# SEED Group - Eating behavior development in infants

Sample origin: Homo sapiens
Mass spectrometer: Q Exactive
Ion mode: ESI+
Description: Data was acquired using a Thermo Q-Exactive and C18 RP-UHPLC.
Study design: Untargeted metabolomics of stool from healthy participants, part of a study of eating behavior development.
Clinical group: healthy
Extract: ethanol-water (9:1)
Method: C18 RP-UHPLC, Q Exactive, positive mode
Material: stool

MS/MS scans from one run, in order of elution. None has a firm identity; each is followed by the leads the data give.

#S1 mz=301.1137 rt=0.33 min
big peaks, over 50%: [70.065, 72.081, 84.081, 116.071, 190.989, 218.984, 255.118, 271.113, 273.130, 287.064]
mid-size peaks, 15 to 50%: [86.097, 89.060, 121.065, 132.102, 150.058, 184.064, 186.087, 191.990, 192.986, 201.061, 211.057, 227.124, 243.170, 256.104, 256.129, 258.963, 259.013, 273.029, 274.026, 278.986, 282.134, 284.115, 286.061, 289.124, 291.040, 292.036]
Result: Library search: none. Formula: undetermined. Small ions: 132.102 C6H14NO2+, 116.071 C5H10NO2+, 89.060 C4H9O2+, 86.097 C5H12N+, 84.081 C5H10N+, 72.081 C4H10N+, 70.065 C4H8N+.

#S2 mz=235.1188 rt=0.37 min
big peaks, over 50%: [235.120 [precursor]]
mid-size peaks, 15 to 50%: [110.071 [C5H8N3+ histidine immonium]]
small peaks, up to 15%: [70.065 [C4H8N+ pyrrolinium (proline/pyrrolidine immonium)], 72.081 [C4H10N+], 81.034 [C5H5O+], 82.053, 84.081 [C5H10N+], 86.097 [C5H12N+], 87.100, 95.060 [C5H7N2+], 98.060 [C5H8NO+], 119.001, 122.060 [C7H8NO+], 124.039 [C6H6NO2+], 130.086 [C6H12NO2+], 136.062, 138.066 [C6H8N3O+ loss of C5H7NO], 162.103 [C9H12N3+ loss of C2H3NO2], 163.028, 164.107, 166.061 [C7H8N3O2+ loss of C4H7N], 174.078, 182.118, 188.128, 189.043, 190.099, 199.144, 200.128, 203.051, 207.054, 207.124 [C10H15N4O+ loss of CO], 213.036, 216.123, 217.107, 217.153, 218.078]
Result: [M+H]+ of C11H14N4O2, probably Cyclo(his-pro), O=C1C(Cc2cnc[nH]2)N=C(O)C2CCCN12. Likely class: Carboxylic acids and derivatives.
Candidates for C11H14N4O2 [M+H]+, with the chance of each: Cyclo(his-pro), O=C1C(Cc2cnc[nH]2)N=C(O)C2CCCN12 0.72; something else 0.28

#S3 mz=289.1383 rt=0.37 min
big peaks, over 50%: [100.076 [C5H10NO+], 289.140 [precursor]]
mid-size peaks, 15 to 50%: [86.097 [C5H12N+], 121.065 [C8H9O+], 132.102 [C6H14NO2+], 174.039 [C6H8NO5+], 175.087 [C10H11N2O+], 217.097 [C12H13N2O2+ loss of H8O4], 271.129 [C12H19N2O5+ loss of H2O]]
small peaks, up to 15%: [70.065 [C4H8N+], 72.081 [C4H10N+], 84.081 [C5H10N+], 101.079, 112.076 [C6H10NO+], 114.091 [C6H12NO+], 116.071 [C5H10NO2+], 126.055 [C6H8NO2+], 128.107 [C7H14NO+], 138.091 [C8H12NO+], 140.071 [C7H10NO2+], 146.092, 158.081 [C7H12NO3+], 163.087 [C9H11N2O+], 181.097 [C9H13N2O2+], 189.102 [C11H13N2O+], 191.079, 193.097 [C10H13N2O2+ loss of C2H8O4], 205.097 [C11H13N2O2+ loss of CH8O4], 211.107 [C10H15N2O3+ loss of C2H6O3], 229.056, 235.108 [C12H15N2O3+ loss of 3 H2O], 247.066, 253.118 [C12H17N2O4+ loss of 2 H2O], 261.081, 271.102, 271.165]
Result: Ion C12H21N2O6+, likely [M+H]+ of C12H20N2O6; structure open. Likely class: Diazines. A better scan would help confirm this.
Candidates for C12H20N2O6 [M+H]+, with the chance of each: 4-[6-(2,3,4-trihydroxybutyl)pyrazin-2-yl]butane-1,2,3-triol, OCC(O)C(O)Cc1cncc(CC(O)C(O)CO)n1 0.07; 4-[5-(2,3,4-trihydroxybutyl)pyrazin-2-yl]butane-1,2,3-triol, OCC(O)C(O)Cc1cnc(CC(O)C(O)CO)cn1 (in silico) 0.04; 1-[5-(3,4-dihydroxybutyl)pyrazin-2-yl]butane-1,2,3,4-tetrol, OCC(O)CCc1cnc(C(O)C(O)C(O)CO)cn1 0.04; something else 0.85

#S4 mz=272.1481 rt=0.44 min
big peaks, over 50%: [226.144 [C12H20NO3+ loss of CH2O2]]
mid-size peaks, 15 to 50%: [208.133 [C12H18NO2+ loss of CH2O2 + H2O], 272.150 [precursor]]
small peaks, up to 15%: [70.064, 84.079, 86.095, 116.069, 140.069, 140.081, 152.069, 157.074, 175.087, 189.102, 217.097, 227.148, 235.108, 253.118, 254.141, 255.133]
Result: Ion formula probably C13H22NO5+. A better scan would help confirm this.

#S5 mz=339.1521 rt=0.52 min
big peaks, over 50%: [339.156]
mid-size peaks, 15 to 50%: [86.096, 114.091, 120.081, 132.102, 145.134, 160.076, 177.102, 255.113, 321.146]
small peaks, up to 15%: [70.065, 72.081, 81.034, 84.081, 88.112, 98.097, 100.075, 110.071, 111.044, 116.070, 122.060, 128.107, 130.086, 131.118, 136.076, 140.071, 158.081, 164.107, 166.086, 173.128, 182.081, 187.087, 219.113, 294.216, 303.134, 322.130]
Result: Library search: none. Formula: undetermined. Small ions: 173.128 C8H17N2O2+, 164.107 C10H14NO+, 158.081 C7H12NO3+, 145.134 C7H17N2O+, 140.071 C7H10NO2+, 136.076 C8H10NO+, 132.102 C6H14NO2+, 131.118 C6H15N2O+, 130.086 C6H12NO2+, 128.107 C7H14NO+, 122.060 C7H8NO+, 120.081 C8H10N+, 116.070 C5H10NO2+, 114.091 C6H12NO+, 111.044 C6H7O2+, 110.071 C5H8N3+, 98.097 C6H12N+, 88.112 C5H14N+, 86.096 C5H12N+, 84.081 C5H10N+, 81.034 C5H5O+, 72.081 C4H10N+, 70.065 C4H8N+.

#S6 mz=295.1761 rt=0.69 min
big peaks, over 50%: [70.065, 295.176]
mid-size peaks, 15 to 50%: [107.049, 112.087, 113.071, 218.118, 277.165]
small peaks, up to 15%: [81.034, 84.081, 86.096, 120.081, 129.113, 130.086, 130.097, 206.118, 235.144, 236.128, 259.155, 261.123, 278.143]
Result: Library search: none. Tentative formulas, best first: C14H23N4O3+ (92% of fragment height). If right, neutral C14H22N4O3, [M+H]+. Assuming C14H23N4O3+: assigned ions: 277.165 C14H21N4O2+, 259.155 C14H19N4O+, 236.128 C13H18NO3+, 235.144 C13H19N2O2+, 218.118 C13H16NO2+, 206.118 C12H16NO2+, 130.097 C5H12N3O+, 130.086 C6H12NO2+, 129.113 C5H13N4+, 120.081 C8H10N+, 113.071 C5H9N2O+, 112.087 C5H10N3+, 107.049 C7H7O+, 86.096 C5H12N+, 84.081 C5H10N+, 81.034 C5H5O+, 70.065 C4H8N+. Mass differences fit H2O to 277.165.

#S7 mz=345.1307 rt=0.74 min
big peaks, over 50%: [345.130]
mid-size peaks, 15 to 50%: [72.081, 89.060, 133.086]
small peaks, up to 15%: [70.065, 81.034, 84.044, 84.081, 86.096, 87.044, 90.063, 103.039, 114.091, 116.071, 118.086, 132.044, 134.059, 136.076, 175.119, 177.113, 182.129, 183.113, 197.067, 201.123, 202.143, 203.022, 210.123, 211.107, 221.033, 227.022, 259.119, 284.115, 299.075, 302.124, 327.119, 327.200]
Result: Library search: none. Formula: undetermined. Mass differences fit HNCO to 302.124. Small ions: 136.076 C8H10NO+, 118.086 C5H12NO2+, 116.071 C5H10NO2+, 114.091 C6H12NO+, 103.039 C4H7O3+, 89.060 C4H9O2+, 87.044 C4H7O2+, 86.096 C5H12N+, 84.081 C5H10N+, 84.044 C4H6NO+, 81.034 C5H5O+, 72.081 C4H10N+, 70.065 C4H8N+.

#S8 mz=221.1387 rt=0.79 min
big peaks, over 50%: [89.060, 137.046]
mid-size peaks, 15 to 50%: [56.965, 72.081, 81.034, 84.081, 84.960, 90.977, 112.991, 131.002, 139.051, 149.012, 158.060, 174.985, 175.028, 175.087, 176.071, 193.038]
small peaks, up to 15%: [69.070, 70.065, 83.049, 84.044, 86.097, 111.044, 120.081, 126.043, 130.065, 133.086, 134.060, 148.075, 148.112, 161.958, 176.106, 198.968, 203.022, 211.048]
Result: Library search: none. Formula: undetermined. Small ions: 148.112 C10H14N+, 137.046 C5H5N4O+, 130.065 C9H8N+, 120.081 C8H10N+, 89.060 C4H9O2+, 86.097 C5H12N+, 84.081 C5H10N+, 84.044 C4H6NO+, 72.081 C4H10N+, 70.065 C4H8N+, 69.070 C5H9+.
